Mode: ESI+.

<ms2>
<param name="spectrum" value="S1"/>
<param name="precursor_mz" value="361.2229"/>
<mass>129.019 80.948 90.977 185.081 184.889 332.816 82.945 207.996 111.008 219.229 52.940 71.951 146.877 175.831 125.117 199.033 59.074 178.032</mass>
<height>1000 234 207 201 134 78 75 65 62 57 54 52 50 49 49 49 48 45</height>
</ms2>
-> Tentatively Tributyl citrate, CCCCOC(=O)CC(O)(CC(=O)OCCCC)C(=O)OCCCC (C18H32O7, [M+H]+). CE 30.
Peaks: 185.081 C9H13O4+; 129.019 C5H5O4+; 111.008 C5H3O3+
Possible structures for C18H32O7 [M+H]+ (probability): 54% Tributyl citrate, CCCCOC(=O)CC(O)(CC(=O)OCCCC)C(=O)OCCCC; 11% dibutyl 2-(1-butylperoxyethenyl)-2-hydroxybutanedioate, C=C(OOCCCC)C(O)(CC(=O)OCCCC)C(=O)OCCCC; 9% tris(2-methylpropyl) 2-hydroxypropane-1,2,3-tricarboxylate, CC(C)COC(=O)CC(O)(CC(=O)OCC(C)C)C(=O)OCC(C)C; 3% 5-hexoxy-3-hexoxycarbonyl-3-hydroxy-5-oxopentanoic acid, CCCCCCOC(=O)CC(O)(CC(=O)O)C(=O)OCCCCCC; 3% CCCCOC(=O)CC(O)(CC(=O)OCC(C)C)C(=O)OCC(C)C; 20% none of these

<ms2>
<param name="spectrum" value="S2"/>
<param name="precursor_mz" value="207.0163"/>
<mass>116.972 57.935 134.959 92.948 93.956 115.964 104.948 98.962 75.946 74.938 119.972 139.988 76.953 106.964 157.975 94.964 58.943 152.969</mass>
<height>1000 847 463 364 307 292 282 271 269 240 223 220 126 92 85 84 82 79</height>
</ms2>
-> Reads as inorganic or metal-containing ion. CE 60.

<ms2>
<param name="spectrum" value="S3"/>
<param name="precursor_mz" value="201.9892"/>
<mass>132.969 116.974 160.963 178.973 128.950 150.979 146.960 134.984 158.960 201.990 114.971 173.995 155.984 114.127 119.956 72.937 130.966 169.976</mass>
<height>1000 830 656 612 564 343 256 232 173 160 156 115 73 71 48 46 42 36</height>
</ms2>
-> Reads as inorganic or metal-containing ion. CE 10.

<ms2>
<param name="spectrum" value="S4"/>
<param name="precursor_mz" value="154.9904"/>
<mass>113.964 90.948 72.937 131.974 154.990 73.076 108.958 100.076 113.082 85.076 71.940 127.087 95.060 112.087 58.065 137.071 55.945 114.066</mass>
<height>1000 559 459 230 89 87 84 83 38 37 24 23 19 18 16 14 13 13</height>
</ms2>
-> Reads as inorganic or metal-containing ion. CE 25.

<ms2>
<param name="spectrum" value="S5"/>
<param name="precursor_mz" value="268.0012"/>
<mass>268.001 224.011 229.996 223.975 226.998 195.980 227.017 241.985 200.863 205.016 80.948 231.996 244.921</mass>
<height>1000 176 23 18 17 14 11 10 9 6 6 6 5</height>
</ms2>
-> Losses from the precursor: CO2 to 224.011. Candidate ion formulas, none certain: C11H7ClNO5+, score 0.70. If right, neutral C11H6ClNO5, [M+H]+. Assuming C11H7ClNO5+: fragment formulas: 241.985 C9H5ClNO5+, 224.011 C10H7ClNO3+. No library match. CE 10.

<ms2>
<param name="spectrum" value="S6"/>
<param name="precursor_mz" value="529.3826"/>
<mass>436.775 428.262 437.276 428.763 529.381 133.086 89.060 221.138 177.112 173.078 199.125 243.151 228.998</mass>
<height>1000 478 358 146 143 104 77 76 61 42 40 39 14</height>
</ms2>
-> Low-mass fragments fit 133.086 C6H13O3+, 89.060 C4H9O2+. No confident formula. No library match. CE 15.

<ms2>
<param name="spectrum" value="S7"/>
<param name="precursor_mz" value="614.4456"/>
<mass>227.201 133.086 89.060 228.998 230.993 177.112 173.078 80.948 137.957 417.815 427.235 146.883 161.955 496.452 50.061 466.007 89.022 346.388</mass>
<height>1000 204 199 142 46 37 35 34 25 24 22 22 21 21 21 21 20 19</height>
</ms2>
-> Tentatively CCCCCCCCCCCC(=O)OCCOCCOCCOCCOCCOCCOCCOCCOCCO or a related isomer (C30H60O11, [M+NH4]+). CE 30.
Peaks: 227.201 C14H27O2+; 133.086 C6H13O3+; 89.060 C4H9O2+
Possible structures for C30H60O11 [M+NH4]+ (probability): 70% CCCCCCCCCCCC(=O)OCCOCCOCCOCCOCCOCCOCCOCCOCCO; 30% none of these

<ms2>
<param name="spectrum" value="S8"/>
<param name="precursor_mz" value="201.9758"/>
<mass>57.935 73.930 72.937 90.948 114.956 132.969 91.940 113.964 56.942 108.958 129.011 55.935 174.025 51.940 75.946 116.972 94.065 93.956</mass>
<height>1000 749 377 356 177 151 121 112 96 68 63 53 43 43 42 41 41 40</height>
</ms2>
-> Reads as inorganic or metal-containing ion. CE 60.

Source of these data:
Study organism: Homo sapiens
Dataset: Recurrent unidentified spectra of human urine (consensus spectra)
